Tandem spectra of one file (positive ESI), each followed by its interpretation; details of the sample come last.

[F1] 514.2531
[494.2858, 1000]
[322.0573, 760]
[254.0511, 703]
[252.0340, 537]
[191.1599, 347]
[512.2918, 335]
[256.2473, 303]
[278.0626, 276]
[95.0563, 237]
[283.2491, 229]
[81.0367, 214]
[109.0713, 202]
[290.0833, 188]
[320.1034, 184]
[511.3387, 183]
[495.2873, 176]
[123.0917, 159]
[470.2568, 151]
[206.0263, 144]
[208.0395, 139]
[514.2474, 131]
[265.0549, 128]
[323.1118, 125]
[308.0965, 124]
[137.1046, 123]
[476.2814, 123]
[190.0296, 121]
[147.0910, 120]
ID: Fragments with one fitting formula: 147.0910 C9H11N2+, 123.0917 C7H11N2+. RT 357 s.

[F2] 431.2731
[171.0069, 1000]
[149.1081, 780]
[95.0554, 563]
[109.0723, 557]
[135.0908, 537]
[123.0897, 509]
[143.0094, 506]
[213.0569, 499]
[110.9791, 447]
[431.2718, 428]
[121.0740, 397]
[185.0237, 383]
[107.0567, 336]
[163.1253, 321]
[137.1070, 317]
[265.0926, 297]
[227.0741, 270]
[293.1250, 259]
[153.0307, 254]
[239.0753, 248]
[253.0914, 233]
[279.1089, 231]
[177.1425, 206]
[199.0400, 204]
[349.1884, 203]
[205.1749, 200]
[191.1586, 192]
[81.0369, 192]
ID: Fragments with one fitting formula: 137.1070 C8H13N2+. RT 358 s.

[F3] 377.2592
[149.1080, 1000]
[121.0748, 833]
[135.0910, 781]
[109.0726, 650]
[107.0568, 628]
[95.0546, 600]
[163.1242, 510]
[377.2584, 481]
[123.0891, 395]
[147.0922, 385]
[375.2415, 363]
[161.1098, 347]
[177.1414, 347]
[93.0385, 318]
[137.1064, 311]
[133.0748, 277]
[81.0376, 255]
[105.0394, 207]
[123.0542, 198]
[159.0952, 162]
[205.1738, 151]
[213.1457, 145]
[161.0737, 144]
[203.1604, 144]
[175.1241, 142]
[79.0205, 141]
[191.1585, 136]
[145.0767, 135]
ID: Best ion formula, uncertain: C25H33N2O+. RT 346 s.

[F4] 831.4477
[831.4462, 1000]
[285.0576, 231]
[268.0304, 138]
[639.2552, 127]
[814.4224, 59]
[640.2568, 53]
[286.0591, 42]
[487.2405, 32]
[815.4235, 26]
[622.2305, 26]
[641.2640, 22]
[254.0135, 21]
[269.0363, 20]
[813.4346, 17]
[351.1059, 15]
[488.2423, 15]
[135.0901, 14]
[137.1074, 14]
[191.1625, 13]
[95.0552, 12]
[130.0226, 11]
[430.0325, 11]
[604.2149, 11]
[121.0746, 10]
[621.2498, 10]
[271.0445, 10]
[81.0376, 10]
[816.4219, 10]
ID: Losses from the precursor: NH3 to 814.4224. Fragments with one fitting formula: 137.1074 C8H13N2+. RT 366 s.

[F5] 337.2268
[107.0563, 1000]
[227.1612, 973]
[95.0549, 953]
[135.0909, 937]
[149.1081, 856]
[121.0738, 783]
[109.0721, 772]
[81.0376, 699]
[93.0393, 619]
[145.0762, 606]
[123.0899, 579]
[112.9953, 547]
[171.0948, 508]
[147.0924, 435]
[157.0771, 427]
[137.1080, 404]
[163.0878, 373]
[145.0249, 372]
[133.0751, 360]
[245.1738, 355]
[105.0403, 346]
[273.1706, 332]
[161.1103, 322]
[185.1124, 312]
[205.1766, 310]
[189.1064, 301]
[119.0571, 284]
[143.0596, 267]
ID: Fragments with one fitting formula: 145.0762 C9H9N2+, 143.0596 C9H7N2+, 137.1080 C8H13N2+. RT 363 s.

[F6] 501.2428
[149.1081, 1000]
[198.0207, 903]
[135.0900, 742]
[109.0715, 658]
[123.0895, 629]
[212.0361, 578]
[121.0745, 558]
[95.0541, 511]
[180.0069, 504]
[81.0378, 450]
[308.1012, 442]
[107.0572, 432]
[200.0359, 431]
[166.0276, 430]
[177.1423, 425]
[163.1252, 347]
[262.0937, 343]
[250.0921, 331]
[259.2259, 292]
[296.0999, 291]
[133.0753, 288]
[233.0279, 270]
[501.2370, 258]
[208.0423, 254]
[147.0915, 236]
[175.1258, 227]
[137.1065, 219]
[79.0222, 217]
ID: Fragments with one fitting formula: 147.0915 C9H11N2+, 137.1065 C8H13N2+, 133.0753 C8H9N2+. RT 349 s.

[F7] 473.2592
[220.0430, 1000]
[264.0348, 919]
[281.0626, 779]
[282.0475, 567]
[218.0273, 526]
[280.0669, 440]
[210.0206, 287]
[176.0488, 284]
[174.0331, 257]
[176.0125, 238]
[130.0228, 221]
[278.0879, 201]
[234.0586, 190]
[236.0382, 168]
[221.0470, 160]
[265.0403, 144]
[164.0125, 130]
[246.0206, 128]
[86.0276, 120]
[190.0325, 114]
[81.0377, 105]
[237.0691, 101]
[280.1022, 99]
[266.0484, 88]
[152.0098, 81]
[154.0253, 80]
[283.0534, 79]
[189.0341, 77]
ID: Not annotated. RT 379 s.

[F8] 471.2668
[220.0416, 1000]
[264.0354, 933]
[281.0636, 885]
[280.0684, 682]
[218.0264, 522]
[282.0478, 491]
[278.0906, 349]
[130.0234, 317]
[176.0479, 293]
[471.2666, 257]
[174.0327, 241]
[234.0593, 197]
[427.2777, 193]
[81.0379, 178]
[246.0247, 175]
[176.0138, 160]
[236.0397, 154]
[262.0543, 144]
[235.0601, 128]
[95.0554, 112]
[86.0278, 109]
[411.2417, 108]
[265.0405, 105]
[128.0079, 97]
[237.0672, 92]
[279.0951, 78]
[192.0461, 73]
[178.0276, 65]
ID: Losses from the precursor: CO2 to 427.2777. RT 347 s.

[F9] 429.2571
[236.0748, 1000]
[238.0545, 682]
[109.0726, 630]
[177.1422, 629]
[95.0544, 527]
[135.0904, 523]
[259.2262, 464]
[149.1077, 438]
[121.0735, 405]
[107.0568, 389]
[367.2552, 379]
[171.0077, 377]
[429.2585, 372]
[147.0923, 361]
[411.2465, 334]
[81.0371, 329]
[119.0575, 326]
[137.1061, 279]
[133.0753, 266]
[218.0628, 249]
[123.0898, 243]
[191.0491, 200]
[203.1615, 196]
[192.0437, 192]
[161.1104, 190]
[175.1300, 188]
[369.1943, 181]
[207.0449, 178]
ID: Losses from the precursor: H2O to 411.2465. Fragments with one fitting formula: 149.1077 C9H13N2+, 133.0753 C8H9N2+. RT 352 s.

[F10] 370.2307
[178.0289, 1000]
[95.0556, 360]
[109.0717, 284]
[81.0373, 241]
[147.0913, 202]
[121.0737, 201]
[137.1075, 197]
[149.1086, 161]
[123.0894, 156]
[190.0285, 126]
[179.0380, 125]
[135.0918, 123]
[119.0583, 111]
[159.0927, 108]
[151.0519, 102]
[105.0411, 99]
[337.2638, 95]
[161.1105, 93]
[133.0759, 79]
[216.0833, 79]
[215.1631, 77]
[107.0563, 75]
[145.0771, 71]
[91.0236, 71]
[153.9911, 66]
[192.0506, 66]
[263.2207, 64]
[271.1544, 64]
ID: Fragments with one fitting formula: 147.0913 C9H11N2+, 137.1075 C8H13N2+, 133.0759 C8H9N2+. RT 341 s.

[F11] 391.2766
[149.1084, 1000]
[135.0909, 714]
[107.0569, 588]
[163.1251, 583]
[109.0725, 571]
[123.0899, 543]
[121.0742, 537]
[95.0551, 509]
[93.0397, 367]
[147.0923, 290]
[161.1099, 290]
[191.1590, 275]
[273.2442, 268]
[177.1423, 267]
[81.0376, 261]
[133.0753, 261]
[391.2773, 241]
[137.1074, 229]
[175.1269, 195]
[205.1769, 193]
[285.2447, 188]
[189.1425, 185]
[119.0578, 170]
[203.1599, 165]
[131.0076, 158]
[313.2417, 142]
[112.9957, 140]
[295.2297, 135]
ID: Fragments with one fitting formula: 137.1074 C8H13N2+, 133.0753 C8H9N2+. RT 370 s.

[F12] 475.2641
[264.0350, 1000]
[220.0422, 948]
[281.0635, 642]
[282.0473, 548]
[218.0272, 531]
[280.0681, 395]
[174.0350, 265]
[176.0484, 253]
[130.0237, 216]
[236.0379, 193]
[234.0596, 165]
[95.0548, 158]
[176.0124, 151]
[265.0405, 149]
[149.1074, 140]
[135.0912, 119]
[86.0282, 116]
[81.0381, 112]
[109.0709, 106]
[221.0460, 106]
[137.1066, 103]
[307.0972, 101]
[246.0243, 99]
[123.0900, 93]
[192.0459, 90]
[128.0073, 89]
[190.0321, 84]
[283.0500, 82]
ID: Fragments with one fitting formula: 149.1074 C9H13N2+, 137.1066 C8H13N2+. RT 343 s.

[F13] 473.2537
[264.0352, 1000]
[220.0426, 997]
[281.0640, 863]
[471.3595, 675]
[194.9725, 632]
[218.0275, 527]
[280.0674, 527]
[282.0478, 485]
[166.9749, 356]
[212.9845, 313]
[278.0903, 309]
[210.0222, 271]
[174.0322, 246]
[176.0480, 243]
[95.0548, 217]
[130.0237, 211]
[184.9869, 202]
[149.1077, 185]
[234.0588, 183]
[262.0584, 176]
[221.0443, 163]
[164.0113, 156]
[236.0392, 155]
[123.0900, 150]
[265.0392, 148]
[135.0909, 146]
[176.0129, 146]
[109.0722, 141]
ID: Fragments with one fitting formula: 149.1077 C9H13N2+. RT 377 s.

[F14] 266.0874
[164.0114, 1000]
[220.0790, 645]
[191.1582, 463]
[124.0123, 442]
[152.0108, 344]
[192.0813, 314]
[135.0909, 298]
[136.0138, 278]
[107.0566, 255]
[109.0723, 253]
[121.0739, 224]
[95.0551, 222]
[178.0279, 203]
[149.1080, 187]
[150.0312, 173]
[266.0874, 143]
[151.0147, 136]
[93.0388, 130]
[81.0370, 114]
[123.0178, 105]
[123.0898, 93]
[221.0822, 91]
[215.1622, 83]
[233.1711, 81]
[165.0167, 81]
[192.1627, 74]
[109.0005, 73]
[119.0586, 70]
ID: Unassigned. RT 361 s.

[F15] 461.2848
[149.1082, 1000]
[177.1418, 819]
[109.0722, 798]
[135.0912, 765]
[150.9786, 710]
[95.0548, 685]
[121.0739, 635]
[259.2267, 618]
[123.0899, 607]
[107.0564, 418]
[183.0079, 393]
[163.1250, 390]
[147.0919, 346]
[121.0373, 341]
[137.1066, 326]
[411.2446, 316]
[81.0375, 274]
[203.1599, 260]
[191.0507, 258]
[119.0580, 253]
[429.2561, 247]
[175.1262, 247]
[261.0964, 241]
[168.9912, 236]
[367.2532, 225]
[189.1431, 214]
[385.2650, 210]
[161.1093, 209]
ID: Losses from the precursor: CH4O to 429.2561. Fragments with one fitting formula: 147.0919 C9H11N2+, 137.1066 C8H13N2+. RT 353 s.

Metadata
Organism: Chroogomphus tometosus
Mass spectrometer: impact HD
Sample: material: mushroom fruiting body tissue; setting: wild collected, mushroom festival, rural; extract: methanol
Project: Mount Pisgah Mushrooms 2019 Samples
MassIVE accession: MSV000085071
